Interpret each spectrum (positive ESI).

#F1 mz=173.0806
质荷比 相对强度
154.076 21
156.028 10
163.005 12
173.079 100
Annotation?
Best ion formula, uncertain: C6H14NaO4+. This ion alone may not settle the call. Retention 67 s.

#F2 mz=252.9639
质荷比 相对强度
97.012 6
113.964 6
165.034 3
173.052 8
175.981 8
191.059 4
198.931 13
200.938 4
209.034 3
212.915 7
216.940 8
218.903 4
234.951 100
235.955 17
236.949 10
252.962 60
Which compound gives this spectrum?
Likely inorganic or metal-containing ion. Estimated probability 0.80. Retention 67 s.

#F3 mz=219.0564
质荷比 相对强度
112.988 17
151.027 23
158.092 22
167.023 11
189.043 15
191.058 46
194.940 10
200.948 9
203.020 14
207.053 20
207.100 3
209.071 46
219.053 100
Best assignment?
Likely metal adduct ion. Estimated probability 0.69. Retention 68 s.

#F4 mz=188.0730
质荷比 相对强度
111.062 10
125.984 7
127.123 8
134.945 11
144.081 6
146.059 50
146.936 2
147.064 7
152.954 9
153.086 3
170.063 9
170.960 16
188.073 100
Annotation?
The ion is C11H10NO2+. This scan alone may not settle the call. Retention 68 s.

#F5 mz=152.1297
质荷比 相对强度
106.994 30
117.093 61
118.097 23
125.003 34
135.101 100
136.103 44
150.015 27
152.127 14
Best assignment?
The ion is C6H18NO3+. This scan alone may not settle the call. Retention 69 s.

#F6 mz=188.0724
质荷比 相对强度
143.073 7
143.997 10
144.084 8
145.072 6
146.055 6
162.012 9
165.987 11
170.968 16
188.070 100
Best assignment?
The ion is C11H10NO2+. This scan alone may not settle the call. Retention 70 s.

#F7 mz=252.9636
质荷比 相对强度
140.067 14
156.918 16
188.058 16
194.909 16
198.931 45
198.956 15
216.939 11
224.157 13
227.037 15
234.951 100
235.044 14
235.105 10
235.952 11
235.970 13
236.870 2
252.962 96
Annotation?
Likely inorganic or metal-containing ion. This scan alone may not settle the call. Estimated probability 0.78. Retention 70 s.

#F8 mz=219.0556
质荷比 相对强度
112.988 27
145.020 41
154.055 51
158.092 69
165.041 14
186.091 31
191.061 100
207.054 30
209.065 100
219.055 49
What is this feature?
Reads as calcium adduct ion (CaC7H15O5+). This scan alone may not settle the call. Estimated probability 0.87. Retention 70 s.

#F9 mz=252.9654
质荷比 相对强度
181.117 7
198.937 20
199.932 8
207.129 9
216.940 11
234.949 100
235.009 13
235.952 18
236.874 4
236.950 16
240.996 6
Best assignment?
Likely inorganic or metal-containing ion. Estimated probability 0.80. Retention 71 s.

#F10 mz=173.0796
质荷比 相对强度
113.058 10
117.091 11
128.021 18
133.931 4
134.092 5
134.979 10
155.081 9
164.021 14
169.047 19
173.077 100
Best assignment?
Best ion formula, uncertain: C6H14NaO4+. This ion alone may not settle the call. Retention 71 s.

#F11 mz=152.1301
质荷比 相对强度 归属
89.060 9 C4H9O2+ (loss of C2H9NO)
117.092 14 C6H13O2+ (loss of H2O + NH3)
125.002 16
130.045 11
134.988 10
135.101 100 C6H15O3+ (loss of NH3)
136.951 10
142.057 13
Which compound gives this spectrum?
Best ion formula, uncertain: C6H18NO3+. Estimated probability 0.65. Retention 71 s.

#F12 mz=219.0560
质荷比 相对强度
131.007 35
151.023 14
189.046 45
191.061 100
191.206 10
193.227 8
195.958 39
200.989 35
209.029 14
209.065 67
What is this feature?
Reads as calcium adduct ion (CaC7H15O5+). This scan alone may not settle the call. Estimated probability 0.86. Retention 72 s.

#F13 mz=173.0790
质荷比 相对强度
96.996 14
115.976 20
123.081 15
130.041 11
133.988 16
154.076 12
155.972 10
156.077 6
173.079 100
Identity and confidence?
Best ion formula, uncertain: C6H14NaO4+. This ion alone may not settle the call. Retention 72 s.

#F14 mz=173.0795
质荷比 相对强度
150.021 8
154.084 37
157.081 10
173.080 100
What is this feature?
Best ion formula, uncertain: C6H14NaO4+. This ion alone may not settle the call. Retention 76 s.

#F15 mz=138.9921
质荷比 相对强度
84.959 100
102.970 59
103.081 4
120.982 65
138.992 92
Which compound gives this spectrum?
Reads as calcium adduct ion (CaCH7O5+). Estimated probability 0.79. Retention 79 s.

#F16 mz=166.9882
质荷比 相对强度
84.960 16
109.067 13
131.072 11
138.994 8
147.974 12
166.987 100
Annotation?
Likely inorganic or metal-containing ion. This scan alone may not settle the call. Estimated probability 0.67. Retention 80 s.

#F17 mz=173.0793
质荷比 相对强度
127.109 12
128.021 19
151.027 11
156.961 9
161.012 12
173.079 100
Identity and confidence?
The ion is C6H14NaO4+. This ion alone may not settle the call. Retention 81 s.

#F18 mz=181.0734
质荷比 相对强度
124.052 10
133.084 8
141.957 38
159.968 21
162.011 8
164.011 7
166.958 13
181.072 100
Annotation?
The ion is C7H9N4O2+. This scan alone may not settle the call. Retention 81 s.

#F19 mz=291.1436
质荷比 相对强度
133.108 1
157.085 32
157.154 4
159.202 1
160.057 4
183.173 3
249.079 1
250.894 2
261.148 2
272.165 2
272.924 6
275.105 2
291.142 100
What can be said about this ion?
C11H24NaO7+; most likely C11H24O7 as [M+Na]+. No structure assigned. This ion alone may not settle the call. Estimated probability 0.77. Retention 82 s.

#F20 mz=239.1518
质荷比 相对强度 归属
89.060 23 C4H9O2+ (piece *CCOCCO)
89.073 15
127.053 19
133.087 37 C6H13O3+ (piece *CCOCCOCCO)
177.114 40 C8H17O4+ (piece *CCOCCOCCOCCO)
191.035 13
195.119 11
196.024 6
196.119 12
209.084 4
211.015 8
220.053 10
224.126 13
239.149 100 C10H23O6+ precursor
Which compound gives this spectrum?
[M+H]+ of C10H22O6, probably pentaethylene glycol, OCCOCCOCCOCCOCCO. Class: Organooxygen compounds. This scan alone may not settle the call. Estimated probability 0.86. Retention 82 s.
Candidates for C10H22O6 [M+H]+, with the chance of each: pentaethylene glycol, OCCOCCOCCOCCOCCO: 86%; none of these: 14%

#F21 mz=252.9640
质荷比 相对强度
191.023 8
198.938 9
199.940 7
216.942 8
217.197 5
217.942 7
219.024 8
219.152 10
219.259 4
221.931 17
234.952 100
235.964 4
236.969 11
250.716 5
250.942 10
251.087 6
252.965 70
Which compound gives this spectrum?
Likely inorganic or metal-containing ion. This scan alone may not settle the call. Estimated probability 0.76. Retention 83 s.

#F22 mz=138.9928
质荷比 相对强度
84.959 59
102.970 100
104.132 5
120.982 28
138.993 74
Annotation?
Reads as calcium adduct ion (CaCH7O5+). Estimated probability 0.79. Retention 84 s.

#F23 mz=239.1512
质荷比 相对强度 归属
89.060 21 C4H9O2+ (piece *CCOCCO)
91.076 5 C4H11O2+ (piece *CCOCCO)
107.046 2
107.071 5 C4H11O3+ (piece *OCCOCCO)
133.086 38 C6H13O3+ (piece *CCOCCOCCO)
133.177 1
134.088 2
177.115 17
195.123 6 C8H19O5+ (loss of C2H4O)
196.127 3
209.080 5
210.068 3
215.022 2
220.055 3
221.139 1
223.122 3
239.150 100 C10H23O6+ precursor
Best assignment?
[M+H]+ of C10H22O6, probably pentaethylene glycol, OCCOCCOCCOCCOCCO. Class: Organooxygen compounds. Estimated probability 0.90. Retention 85 s.
Candidates for C10H22O6 [M+H]+, with the chance of each: pentaethylene glycol, OCCOCCOCCOCCOCCO: 90%; none of these: 10%

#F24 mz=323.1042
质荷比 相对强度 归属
107.071 8
125.094 6
207.054 18 C13H7N2O+ (loss of C5H8O3)
233.068 10
251.080 26 C15H11N2O2+ (loss of C3H4O2)
252.084 11
253.085 6
277.096 100 C17H13N2O2+ (loss of CH2O2)
278.095 20
279.081 7
284.092 6 C16H14NO4+ (loss of C2HN)
292.962 7
295.107 28 C17H15N2O3+ (loss of CO)
305.377 7
306.148 6
307.148 10
321.118 6
323.101 31 C18H15N2O4+ precursor
What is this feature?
Best ion formula, uncertain: C18H15N2O4+. This scan alone may not settle the call. Estimated probability 0.73. Retention 85 s.
Candidates for C18H14N2O4 [M+H]+, with the chance of each: CC(C(=O)O)N1C(=O)c2ccccc2N2C(=O)c3ccccc3C21 (in silico): 12%; none of these: 88%

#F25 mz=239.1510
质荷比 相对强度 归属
89.061 40 C4H9O2+ (piece *CCOCCO)
107.074 3
115.009 3
133.087 48 C6H13O3+ (piece *CCOCCOCCO)
151.097 11 C6H15O4+ (piece *OCCOCCOCCO)
152.036 3
152.101 3
167.093 3 C6H15O5+ (loss of C4H8O)
177.110 23
177.145 6
178.113 5
195.048 4
195.127 9
208.058 3
220.060 4
223.117 5 C9H19O6+ (loss of CH4)
232.935 3
239.150 100 C10H23O6+ precursor
Annotation?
[M+H]+ of C10H22O6, probably pentaethylene glycol, OCCOCCOCCOCCOCCO. Class: Organooxygen compounds. This scan alone may not settle the call. Estimated probability 0.83. Retention 86 s.
Candidates for C10H22O6 [M+H]+, with the chance of each: pentaethylene glycol, OCCOCCOCCOCCOCCO: 83%; none of these: 17%

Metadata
Sample origin: Homo sapiens
MS platform: maXis
Study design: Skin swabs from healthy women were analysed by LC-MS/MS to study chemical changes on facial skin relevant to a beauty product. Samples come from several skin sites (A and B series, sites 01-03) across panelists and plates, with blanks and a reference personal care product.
Method: C18 reverse phase, ESI positive, maXis
Clinical group: healthy
Material: facial skin swab
Extract: ethanol-water 1:1
Data set: Shiseido skin samples
Accession: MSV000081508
